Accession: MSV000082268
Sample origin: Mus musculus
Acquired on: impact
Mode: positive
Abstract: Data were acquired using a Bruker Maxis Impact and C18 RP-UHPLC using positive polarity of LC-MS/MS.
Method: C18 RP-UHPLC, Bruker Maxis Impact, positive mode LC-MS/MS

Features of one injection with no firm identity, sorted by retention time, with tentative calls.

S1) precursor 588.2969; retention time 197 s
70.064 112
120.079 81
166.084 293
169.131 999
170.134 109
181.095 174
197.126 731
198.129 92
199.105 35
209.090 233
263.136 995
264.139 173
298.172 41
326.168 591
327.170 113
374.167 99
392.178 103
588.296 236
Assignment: Tentatively CC(C)C(NC(=O)C1CCCN1)C(=O)NC(CCC(=O)O)C(=O)N1CCCC1C(=O)NC(Cc1ccccc1)C(=O)O or a related isomer (C29H41N5O8, [M+H]+). Class: Polypeptides. This scan alone may not settle the call. Confidence 0.69.
Peak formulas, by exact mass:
- 70.064 C4H8N+
- 120.079 C8H10N+
- 166.084 C9H12NO2+
- 169.131 C9H17N2O+
- 181.095 C9H13N2O2+
- 197.126 C10H17N2O2+
- 209.090 C10H13N2O3+
- 588.296 C29H42N5O8+ precursor
Ranked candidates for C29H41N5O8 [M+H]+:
- CC(C)C(NC(=O)C1CCCN1)C(=O)NC(CCC(=O)O)C(=O)N1CCCC1C(=O)NC(Cc1ccccc1)C(=O)O 69%
- other 31%

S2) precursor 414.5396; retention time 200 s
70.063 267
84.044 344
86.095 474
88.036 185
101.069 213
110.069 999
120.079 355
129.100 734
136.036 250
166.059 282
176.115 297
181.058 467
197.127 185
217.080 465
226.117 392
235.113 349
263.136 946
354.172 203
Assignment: Fragments with one fitting formula: 101.069 C4H9N2O+, 86.095 C5H12N+, 70.063 C4H8N+. Possible markers: 86.095 (leucine or isoleucine immonium), 70.063 (proline immonium).

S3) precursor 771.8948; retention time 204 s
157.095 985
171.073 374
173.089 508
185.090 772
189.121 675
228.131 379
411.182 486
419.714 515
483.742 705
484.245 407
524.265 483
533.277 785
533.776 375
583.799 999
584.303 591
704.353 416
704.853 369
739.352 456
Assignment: Unknown.

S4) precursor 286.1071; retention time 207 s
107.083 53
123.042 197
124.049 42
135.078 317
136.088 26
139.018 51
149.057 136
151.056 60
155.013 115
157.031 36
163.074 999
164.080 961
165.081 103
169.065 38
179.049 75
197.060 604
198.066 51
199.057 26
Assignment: Ranked ion formulas (unconfirmed): C16H16NO4+ 0.87. If right, neutral C16H15NO4, [M+H]+. If C16H16NO4+: peaks explained: 197.060 C13H9O2+, 179.049 C13H7O+, 163.074 C10H11O2+, 149.057 C9H9O2+, 135.078 C9H11O+, 123.042 C7H7O2+, 107.083 C8H11+.

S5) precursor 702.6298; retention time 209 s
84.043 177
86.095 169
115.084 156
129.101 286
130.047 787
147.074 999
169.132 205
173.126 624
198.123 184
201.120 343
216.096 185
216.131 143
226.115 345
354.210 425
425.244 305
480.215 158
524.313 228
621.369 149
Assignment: Fragments with one fitting formula: 115.084 C5H11N2O+, 86.095 C5H12N+. Possible markers: 86.095 (leucine or isoleucine immonium).

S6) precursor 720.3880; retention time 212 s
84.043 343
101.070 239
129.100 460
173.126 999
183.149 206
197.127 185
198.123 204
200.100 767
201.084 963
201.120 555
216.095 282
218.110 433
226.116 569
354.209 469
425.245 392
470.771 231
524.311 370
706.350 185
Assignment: Fragments with one fitting formula: 101.070 C4H9N2O+.

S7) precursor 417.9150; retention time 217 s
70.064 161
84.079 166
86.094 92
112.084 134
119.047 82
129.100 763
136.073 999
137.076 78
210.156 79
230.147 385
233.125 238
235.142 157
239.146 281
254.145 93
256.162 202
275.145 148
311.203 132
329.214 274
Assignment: Fragments with one fitting formula: 86.094 C5H12N+, 84.079 C5H10N+, 70.064 C4H8N+. Possible markers: 84.079 (lysine or pipecolate immonium), 70.064 (proline immonium).

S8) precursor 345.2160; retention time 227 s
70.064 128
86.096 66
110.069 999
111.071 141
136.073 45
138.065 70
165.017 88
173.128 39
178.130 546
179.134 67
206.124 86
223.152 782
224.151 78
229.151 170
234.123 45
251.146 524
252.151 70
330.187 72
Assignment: Probably not a sample metabolite as such: magnesium adduct ion, MgC13H34N2O5Na+. Confidence 0.51.

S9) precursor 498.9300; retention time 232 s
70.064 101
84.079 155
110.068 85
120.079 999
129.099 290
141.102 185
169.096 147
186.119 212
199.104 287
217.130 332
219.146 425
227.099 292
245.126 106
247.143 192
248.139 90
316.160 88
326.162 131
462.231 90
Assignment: Fragments with one fitting formula: 84.079 C5H10N+, 70.064 C4H8N+. Possible markers: 84.079 (lysine or pipecolate immonium).

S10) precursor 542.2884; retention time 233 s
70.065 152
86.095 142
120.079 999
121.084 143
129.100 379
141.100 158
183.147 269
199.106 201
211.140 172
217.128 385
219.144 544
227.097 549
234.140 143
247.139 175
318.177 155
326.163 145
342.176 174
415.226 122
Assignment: Fragments with one fitting formula: 86.095 C5H12N+, 70.065 C4H8N+. Possible markers: 70.065 (proline immonium).

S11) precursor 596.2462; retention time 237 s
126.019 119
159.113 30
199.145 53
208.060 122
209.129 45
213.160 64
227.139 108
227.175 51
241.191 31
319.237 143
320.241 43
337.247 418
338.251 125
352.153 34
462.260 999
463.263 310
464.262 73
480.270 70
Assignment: Tentatively 3-Sulfocholyltaurine, CC(CCC(=O)NCCS(=O)(=O)O)C1CCC2C3C(O)CC4CC(OS(=O)(=O)O)CCC4(C)C3CC(O)C12C or a related isomer (C26H45NO10S2, [M+H]+). Class: Steroids and steroid derivatives. Confidence 0.53.
Peak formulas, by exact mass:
- 126.019 C5H4NO3+
- 199.145 C15H19+
- 209.129 C16H17+
- 213.160 C16H21+
- 227.139 C16H19O+
- 227.175 C17H23+
- 319.237 C24H31+
- 337.247 C24H33O+
Ranked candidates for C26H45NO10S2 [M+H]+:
- 3-Sulfocholyltaurine, CC(CCC(=O)NCCS(=O)(=O)O)C1CCC2C3C(O)CC4CC(OS(=O)(=O)O)CCC4(C)C3CC(O)C12C 40%
- CC(CCC(=O)NCCS(=O)(=O)O)C1CCC2C3C(OS(=O)(=O)O)CC4CC(O)CCC4(C)C3CC(O)C12C 13%
- CC(CCC(=O)NCCS(=O)(=O)O)C1CCC2C3C(OS(=O)(=O)O)C(O)C4CC(O)CCC4(C)C3CCC12C 6%
- other 41%

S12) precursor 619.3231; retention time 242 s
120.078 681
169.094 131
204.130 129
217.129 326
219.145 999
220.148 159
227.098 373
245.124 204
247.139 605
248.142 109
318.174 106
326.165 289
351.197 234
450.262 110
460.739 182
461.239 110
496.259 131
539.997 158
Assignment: Tentative composition C33H43N6O6+. Confidence 0.69.
Peak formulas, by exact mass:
- 217.129 C8H17N4O3+
- 318.174 C12H24N5O5+
- 496.259 C31H34N3O3+

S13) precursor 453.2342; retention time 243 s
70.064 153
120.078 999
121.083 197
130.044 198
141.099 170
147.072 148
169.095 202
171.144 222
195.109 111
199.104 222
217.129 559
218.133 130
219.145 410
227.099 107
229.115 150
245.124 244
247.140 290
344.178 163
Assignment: Fragments with one fitting formula: 70.064 C4H8N+. Possible markers: 70.064 (proline immonium).

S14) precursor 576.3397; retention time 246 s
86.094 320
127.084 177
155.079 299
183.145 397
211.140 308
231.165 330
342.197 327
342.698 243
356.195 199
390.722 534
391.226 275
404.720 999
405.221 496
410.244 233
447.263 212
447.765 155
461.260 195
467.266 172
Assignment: Fragments with one fitting formula: 86.094 C5H12N+. Possible markers: 86.094 (leucine or isoleucine immonium).

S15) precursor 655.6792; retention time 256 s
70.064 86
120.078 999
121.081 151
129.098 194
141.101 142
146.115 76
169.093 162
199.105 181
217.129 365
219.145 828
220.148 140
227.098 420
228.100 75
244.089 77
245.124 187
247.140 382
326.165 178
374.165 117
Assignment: Fragments with one fitting formula: 70.064 C4H8N+.

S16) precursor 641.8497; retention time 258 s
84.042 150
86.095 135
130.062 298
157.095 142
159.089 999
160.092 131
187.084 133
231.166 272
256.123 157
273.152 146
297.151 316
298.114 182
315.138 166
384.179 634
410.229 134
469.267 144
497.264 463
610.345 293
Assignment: Fragments with one fitting formula: 86.095 C5H12N+.

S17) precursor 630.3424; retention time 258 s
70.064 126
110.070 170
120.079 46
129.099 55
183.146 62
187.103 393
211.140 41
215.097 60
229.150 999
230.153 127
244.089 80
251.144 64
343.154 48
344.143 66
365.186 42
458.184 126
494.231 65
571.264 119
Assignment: Neutral losses: C3H9N to 571.264. Fragments with one fitting formula: 70.064 C4H8N+.

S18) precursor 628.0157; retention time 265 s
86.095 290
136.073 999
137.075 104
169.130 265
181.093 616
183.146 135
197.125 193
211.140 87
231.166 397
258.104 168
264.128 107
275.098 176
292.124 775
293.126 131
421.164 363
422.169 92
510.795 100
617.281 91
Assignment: Fragments with one fitting formula: 86.095 C5H12N+. Possible markers: 86.095 (leucine or isoleucine immonium).

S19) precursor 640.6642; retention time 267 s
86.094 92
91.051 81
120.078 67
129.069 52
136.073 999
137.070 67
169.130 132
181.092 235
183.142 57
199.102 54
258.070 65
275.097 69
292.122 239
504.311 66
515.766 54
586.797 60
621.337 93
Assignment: Fragments with one fitting formula: 86.094 C5H12N+. Ranked ion formulas (unconfirmed): C41H86NO3+ 0.12.

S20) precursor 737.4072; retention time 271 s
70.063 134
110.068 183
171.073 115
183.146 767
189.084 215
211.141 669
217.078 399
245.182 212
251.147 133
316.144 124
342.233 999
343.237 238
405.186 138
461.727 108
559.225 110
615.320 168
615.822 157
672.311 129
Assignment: Fragments with one fitting formula: 70.063 C4H8N+.

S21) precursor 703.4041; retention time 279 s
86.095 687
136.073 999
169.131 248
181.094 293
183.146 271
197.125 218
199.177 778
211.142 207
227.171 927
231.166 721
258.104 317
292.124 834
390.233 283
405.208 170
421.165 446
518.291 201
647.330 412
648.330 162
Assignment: Fragments with one fitting formula: 86.095 C5H12N+. Possible markers: 86.095 (leucine or isoleucine immonium).

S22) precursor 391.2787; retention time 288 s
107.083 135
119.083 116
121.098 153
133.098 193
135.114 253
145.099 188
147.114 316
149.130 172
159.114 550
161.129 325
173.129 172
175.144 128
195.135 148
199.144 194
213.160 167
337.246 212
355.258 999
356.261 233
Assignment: Ion C24H39O4+, likely [M+H]+ of C24H38O4; structure open. Class: Steroids and steroid derivatives. This scan alone may not settle the call. Confidence 0.73.
Peak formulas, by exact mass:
- 107.083 C8H11+
- 119.083 C9H11+
- 135.114 C10H15+
- 145.099 C11H13+
- 149.130 C11H17+
- 159.114 C12H15+
- 161.129 C12H17+
- 173.129 C13H17+
- 195.135 C12H19O2+
- 213.160 C16H21+
- 337.246 C24H33O+ (3 H2O lost)
- 355.258 C24H35O2+ (2 H2O lost)
Ranked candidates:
- CC(CCC(=O)O)C1CCC2C3CC(=O)C4CC(O)CCC4(C)C3CCC12C as [M+H]+ 13%
- 3beta,7beta-Dihydroxychol-5-en-24-oic Acid, CC(CCC(=O)O)C1CCC2C3C(O)C=C4CC(O)CCC4(C)C3CCC12C as [M+H]+ 5%
- Muricholic acid, CC(CCC(=O)O)C1CCC2C3C(O)C(O)C4CC(O)CCC4(C)C3CCC12C as [M+H-H2O]+ 3%
- 12alpha-hydroxy-3-oxo-5beta-cholan-24-oate, CC(CCC(=O)O)C1CCC2C3CCC4CC(=O)CCC4(C)C3CC(O)C12C as [M+H]+ 3%
- other 76%

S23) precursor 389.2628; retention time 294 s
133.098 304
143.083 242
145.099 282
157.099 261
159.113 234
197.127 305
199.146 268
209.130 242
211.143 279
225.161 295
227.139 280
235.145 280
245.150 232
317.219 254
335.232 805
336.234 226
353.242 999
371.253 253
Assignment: Neutral losses: H2O to 371.253, 2 H2O to 353.242, 3 H2O to 335.232. Ranked ion formulas (unconfirmed): C19H37N2O6+ 0.49.

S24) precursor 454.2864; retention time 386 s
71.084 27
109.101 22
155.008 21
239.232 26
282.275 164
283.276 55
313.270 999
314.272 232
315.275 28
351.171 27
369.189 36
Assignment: Tentatively the lipid LPE 16:0 (C21H44NO7P, [M+H]+). This scan alone may not settle the call. Confidence 0.58.
Peak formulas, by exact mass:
- 282.275 C18H36NO+
- 313.270 C19H37O3+

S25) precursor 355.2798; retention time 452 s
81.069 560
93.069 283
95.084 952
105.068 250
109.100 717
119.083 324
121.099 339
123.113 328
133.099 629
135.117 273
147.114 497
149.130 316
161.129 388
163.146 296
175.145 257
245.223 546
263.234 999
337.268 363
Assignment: Ion C21H39O4+, likely [M+H]+ of C21H38O4; structure open. Confidence 0.94.
Peak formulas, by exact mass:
- 81.069 C6H9+
- 93.069 C7H9+
- 95.084 C7H11+
- 105.068 C8H9+
- 109.100 C8H13+
- 119.083 C9H11+
- 121.099 C9H13+
- 133.099 C10H13+
- 135.117 C10H15+
- 147.114 C11H15+
- 149.130 C11H17+
- 163.146 C12H19+
- 175.145 C13H19+
- 245.223 C18H29+
- 263.234 C18H31O+ (C3H8O3 lost)
- 337.268 C21H37O3+ (H2O lost)
